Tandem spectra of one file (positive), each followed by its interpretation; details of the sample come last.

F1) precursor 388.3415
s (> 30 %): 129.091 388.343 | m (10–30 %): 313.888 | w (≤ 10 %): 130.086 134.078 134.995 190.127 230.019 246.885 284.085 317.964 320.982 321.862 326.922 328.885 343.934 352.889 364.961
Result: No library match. Ranked ion formulas (unconfirmed): C22H46NO4+ (score 0.08, explains 27%). tR 500 s.

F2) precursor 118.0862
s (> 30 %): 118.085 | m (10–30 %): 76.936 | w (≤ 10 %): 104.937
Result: Best ion formula, uncertain: C5H12NO2+. This scan alone may not settle the call. tR 504 s.

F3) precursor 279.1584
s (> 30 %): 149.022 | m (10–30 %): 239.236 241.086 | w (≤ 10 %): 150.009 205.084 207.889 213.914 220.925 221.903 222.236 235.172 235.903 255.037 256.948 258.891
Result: Ion formula C16H23O4+; adduct and structure open. This scan alone may not settle the call. tR 523 s.

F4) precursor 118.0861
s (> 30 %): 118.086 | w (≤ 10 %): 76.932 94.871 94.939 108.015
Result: Best ion formula, uncertain: C5H12NO2+. tR 543 s.

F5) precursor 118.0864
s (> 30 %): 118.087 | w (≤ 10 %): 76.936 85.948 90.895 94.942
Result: Best ion formula, uncertain: C5H12NO2+. tR 545 s.

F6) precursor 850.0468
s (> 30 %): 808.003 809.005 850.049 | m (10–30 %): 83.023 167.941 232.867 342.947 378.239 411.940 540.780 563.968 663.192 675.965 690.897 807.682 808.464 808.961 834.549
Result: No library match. Formula: undetermined. Losses from the precursor: C3H6 to 808.003. tR 546 s.

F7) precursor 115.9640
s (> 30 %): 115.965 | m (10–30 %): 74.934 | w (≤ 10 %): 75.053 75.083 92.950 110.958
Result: Reads as inorganic or metal-containing ion. This scan alone may not settle the call. (p = 0.70). tR 554 s.

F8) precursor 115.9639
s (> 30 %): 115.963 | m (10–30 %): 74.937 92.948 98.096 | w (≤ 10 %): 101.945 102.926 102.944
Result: Reads as inorganic or metal-containing ion. This scan alone may not settle the call. (p = 0.69). tR 556 s.

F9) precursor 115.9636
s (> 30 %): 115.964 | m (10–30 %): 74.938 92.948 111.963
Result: Reads as inorganic or metal-containing ion. This scan alone may not settle the call. (p = 0.68). tR 559 s.

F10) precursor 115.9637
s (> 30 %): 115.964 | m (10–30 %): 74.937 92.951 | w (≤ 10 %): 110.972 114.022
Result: Reads as inorganic or metal-containing ion. This scan alone may not settle the call. (p = 0.67). tR 568 s.

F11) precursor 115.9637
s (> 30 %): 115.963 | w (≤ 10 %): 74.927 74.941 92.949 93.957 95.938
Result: Reads as inorganic or metal-containing ion. This scan alone may not settle the call. (p = 0.64). tR 571 s.

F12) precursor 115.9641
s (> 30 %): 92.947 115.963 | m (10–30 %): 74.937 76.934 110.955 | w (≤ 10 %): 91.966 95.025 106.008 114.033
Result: Probably not a sample metabolite as such: nickel adduct ion, NiC2H4NO+. (p = 0.61). tR 573 s.

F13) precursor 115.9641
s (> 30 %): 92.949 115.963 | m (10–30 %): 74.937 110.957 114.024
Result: Reads as inorganic or metal-containing ion. This scan alone may not settle the call. (p = 0.67). tR 574 s.

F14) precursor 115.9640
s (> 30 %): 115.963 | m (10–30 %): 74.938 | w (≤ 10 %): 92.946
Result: Reads as inorganic or metal-containing ion. This scan alone may not settle the call. (p = 0.53). tR 575 s.

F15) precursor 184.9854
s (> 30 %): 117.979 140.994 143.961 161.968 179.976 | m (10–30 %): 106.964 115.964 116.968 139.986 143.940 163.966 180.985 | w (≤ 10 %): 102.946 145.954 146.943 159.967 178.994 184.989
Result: Reads as inorganic or metal-containing ion. (p = 0.80). tR 588 s.

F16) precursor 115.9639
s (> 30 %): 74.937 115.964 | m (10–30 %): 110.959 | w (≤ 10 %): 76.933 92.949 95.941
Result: Reads as inorganic or metal-containing ion. This scan alone may not settle the call. (p = 0.72). tR 605 s.

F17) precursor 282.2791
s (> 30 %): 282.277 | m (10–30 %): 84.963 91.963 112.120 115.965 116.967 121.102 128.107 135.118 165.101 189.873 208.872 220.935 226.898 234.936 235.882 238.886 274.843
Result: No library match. Formula: undetermined. tR 606 s.

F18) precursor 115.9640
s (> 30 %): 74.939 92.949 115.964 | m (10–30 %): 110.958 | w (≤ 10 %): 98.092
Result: Reads as inorganic or metal-containing ion. (p = 0.80). tR 607 s.

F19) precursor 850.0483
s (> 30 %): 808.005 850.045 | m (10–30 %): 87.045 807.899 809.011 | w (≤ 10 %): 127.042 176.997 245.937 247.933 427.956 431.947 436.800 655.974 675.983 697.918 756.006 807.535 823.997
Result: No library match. Formula: undetermined. Losses from the precursor: C3H6 to 808.005. tR 616 s.

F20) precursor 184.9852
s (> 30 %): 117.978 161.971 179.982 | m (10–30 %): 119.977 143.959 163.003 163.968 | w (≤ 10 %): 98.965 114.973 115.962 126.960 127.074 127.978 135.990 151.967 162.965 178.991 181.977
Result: Reads as inorganic or metal-containing ion. (p = 0.80). tR 620 s.

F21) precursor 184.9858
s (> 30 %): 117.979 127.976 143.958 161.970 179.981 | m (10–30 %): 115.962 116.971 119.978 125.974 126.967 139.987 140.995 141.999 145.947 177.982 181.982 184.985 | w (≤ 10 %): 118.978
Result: Reads as inorganic or metal-containing ion. (p = 0.80). tR 622 s.

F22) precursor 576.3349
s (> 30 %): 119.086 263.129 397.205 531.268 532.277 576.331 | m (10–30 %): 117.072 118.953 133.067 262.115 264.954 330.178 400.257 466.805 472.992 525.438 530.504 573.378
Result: Best ion formula, uncertain: C36H42N5O2+. tR 623 s.

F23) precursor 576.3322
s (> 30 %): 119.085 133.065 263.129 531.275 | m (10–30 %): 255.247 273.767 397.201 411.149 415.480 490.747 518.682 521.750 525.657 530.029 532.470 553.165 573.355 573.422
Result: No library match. Formula: undetermined. Losses from the precursor: C2H7N to 531.275. tR 625 s.

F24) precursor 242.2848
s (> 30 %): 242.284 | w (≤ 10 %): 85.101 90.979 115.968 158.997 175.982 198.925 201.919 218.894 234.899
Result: Ion formula C16H36N+; adduct and structure open. tR 628 s.

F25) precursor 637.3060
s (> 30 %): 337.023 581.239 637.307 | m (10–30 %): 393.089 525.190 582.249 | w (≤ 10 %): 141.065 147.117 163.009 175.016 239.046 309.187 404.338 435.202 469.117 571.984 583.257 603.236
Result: [M+Na]+ of C23H46N6O13; a weak lead is Neomycin, NCC1OC(OC2C(CO)OC(OC3C(O)C(N)CC(N)C3OC3OC(CN)C(O)C(O)C3N)C2O)C(N)C(O)C1O or something close to it. This scan alone may not settle the call. (p = 0.51). tR 631 s.
Assigned peaks: 637.307: C23H46N6NaO13+ (precursor); 581.239: C19H38N6NaO13+ loss of C4H8; 469.117: C11H22N6NaO13+; 393.089: C10H18N4NaO11+; 147.117: C11H15+
Chance of each structure for C23H46N6O13 [M+Na]+: Neomycin, NCC1OC(OC2C(CO)OC(OC3C(O)C(N)CC(N)C3OC3OC(CN)C(O)C(O)C3N)C2O)C(N)C(O)C1O, p=0.51; something else, p=0.49

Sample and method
Species: Mus musculus
MS platform: maXis
Treatment: saline, Streptococcus
Material: urine
Data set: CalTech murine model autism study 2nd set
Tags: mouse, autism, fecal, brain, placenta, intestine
